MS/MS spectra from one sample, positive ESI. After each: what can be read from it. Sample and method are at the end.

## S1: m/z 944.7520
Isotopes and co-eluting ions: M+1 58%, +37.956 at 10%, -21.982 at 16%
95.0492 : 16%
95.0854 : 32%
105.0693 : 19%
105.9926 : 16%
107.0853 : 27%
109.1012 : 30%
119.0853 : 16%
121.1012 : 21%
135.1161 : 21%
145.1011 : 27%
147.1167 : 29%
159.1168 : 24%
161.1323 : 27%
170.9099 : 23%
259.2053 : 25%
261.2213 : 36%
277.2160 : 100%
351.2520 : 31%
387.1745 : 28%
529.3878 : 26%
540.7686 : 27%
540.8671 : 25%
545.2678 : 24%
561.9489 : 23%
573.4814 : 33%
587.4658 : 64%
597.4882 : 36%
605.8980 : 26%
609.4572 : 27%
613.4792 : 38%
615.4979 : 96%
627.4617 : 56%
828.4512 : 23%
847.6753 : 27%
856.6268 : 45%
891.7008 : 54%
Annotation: By mass alone: 147.1167 C11H15+, 109.1012 C8H13+, 95.0854 C7H11+. No formula scored well. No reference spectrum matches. Eluted at 422 s. Energy setting: 35.

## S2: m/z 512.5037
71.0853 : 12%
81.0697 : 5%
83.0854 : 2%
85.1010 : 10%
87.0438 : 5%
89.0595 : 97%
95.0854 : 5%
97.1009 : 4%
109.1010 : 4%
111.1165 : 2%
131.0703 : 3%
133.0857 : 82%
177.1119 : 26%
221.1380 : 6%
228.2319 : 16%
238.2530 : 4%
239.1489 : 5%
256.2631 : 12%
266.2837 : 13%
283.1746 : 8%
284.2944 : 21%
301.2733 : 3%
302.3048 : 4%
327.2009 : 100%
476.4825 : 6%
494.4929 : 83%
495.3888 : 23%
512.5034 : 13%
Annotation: Mass differences fit H2O to 494.4929. Assigned ions: 494.4929 C32H64NO2+, 284.2944 C18H38NO+, 228.2319 C14H30NO+. Composition C32H66NO3+; not identified further. Class: Sphingolipids. Estimated probability 0.95. The spectrum may be mixed. Eluted at 425 s. Energy setting: 35.

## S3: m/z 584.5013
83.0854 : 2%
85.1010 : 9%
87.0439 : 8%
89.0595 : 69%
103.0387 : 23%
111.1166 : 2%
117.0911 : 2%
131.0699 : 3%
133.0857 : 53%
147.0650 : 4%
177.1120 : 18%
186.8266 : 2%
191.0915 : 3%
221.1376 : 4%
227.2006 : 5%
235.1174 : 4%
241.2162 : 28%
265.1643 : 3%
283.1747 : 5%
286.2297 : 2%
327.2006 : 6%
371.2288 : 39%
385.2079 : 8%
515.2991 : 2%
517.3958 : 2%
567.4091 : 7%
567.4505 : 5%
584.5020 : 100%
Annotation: Probably Cer 36:3;O2, C36H67NO3, as [M+Na]+. This ion alone may not settle the call. Estimated probability 0.75. The spectrum may be mixed. Eluted at 426 s. Energy setting: 35.

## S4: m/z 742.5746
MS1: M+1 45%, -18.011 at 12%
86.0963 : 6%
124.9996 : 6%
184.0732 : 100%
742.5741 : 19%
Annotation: Assigned ions: 184.0732 C5H15NO4P+, 124.9996 C2H6O4P+, 86.0963 C5H12N+. Probably PC O-34:3, C42H80NO7P, as [M+H]+. Estimated probability 0.86. Eluted at 430 s. Energy setting: 35.

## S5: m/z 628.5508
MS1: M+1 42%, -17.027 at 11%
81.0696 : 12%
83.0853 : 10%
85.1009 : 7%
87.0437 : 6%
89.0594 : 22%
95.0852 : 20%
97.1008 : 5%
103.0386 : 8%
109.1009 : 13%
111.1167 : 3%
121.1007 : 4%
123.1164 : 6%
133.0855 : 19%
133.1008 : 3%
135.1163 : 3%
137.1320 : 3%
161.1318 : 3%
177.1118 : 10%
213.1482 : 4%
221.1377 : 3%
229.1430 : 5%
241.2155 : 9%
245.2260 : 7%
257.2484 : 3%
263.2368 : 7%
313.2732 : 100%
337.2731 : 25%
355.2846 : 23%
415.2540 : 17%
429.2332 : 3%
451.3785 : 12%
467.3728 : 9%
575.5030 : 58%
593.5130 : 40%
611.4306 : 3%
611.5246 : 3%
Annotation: Mass differences fit H2O + NH3 to 593.5130. Likely formula C37H70O6 ([M+NH4]+, ion C37H74NO6+). Estimated probability 0.99. Eluted at 431 s. Energy setting: 35.

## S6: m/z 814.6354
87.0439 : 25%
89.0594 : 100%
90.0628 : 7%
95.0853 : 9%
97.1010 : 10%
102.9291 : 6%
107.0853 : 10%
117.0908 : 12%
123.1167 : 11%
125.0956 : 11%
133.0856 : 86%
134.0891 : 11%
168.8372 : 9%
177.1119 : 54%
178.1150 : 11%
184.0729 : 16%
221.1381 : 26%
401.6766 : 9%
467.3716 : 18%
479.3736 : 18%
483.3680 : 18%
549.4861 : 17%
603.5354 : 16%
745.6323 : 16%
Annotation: By mass alone: 133.0856 C6H13O3+, 89.0594 C4H9O2+, 87.0439 C4H7O2+. Often a marker: 133.0856 (polyethylene glycol unit), 89.0594 (polyethylene glycol unit); isomers are possible. No formula scored well. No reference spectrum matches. The spectrum may be mixed. Eluted at 432 s. Energy setting: 35.

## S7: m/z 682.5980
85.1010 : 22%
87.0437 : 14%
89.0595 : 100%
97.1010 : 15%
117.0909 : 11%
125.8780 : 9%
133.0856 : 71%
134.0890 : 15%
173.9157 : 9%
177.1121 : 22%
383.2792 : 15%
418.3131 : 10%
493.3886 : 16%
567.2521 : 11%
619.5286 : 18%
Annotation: Likely formula C41H76O6 ([M+NH4]+, ion C41H80NO6+). Estimated probability 0.84. The spectrum may be mixed. Eluted at 436 s. Energy setting: 35.

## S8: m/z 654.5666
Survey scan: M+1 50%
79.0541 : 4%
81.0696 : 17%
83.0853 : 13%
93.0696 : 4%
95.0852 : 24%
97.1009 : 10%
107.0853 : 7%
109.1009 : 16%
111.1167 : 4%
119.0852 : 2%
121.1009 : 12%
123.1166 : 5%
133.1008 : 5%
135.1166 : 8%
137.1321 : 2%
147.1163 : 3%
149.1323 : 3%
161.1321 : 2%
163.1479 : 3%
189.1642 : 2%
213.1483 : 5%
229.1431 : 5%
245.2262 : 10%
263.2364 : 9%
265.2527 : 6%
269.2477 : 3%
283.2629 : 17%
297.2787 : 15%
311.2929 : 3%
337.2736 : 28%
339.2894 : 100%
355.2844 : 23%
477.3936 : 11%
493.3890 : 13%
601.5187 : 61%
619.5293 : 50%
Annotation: Mass differences fit H2O + NH3 to 619.5293. Best ion formula, uncertain: C39H76NO6+. Eluted at 437 s. Energy setting: 35.

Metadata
Sample origin: Homo sapiens
Mass spectrometer: Obitrap ID-X Tribrid
Study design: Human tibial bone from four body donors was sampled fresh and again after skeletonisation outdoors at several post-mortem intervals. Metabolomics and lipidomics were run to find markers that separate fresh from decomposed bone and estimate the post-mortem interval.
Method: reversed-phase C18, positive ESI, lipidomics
Clinical group: deceased body donor
Decomposition stage: Fresh
Time: 2-10 days (fresh, pre-placement)
Material: tibial bone
Data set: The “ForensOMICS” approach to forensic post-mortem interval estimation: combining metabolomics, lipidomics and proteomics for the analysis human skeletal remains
